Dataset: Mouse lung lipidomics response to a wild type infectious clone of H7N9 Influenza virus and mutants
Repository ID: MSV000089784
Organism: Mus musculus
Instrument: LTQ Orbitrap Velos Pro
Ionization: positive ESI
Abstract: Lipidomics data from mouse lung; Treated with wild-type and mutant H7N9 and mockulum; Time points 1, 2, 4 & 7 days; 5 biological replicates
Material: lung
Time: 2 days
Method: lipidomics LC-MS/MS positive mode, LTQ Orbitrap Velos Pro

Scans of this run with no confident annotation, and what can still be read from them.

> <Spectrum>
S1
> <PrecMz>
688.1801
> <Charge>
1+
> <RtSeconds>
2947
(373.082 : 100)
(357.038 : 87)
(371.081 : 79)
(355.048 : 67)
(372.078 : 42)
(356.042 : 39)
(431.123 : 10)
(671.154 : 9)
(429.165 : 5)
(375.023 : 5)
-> Reads as siloxane background ion. This scan alone may not settle the call.

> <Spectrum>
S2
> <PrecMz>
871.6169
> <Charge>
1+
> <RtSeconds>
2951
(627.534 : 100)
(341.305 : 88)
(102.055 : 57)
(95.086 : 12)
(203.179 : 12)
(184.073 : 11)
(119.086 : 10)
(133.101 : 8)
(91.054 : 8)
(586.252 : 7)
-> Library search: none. Formula: undetermined. Low-mass fragments fit 133.101 C10H13+, 119.086 C9H11+, 102.055 C4H8NO2+, 95.086 C7H11+, 91.054 C7H7+.

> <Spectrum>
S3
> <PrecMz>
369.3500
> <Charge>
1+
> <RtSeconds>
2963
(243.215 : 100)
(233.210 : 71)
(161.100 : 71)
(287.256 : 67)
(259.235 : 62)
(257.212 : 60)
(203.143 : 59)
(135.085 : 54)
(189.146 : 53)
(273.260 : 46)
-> Composition C27H45+; not identified further. This scan alone may not settle the call. Some main peaks are unassigned, so the spectrum may be mixed.
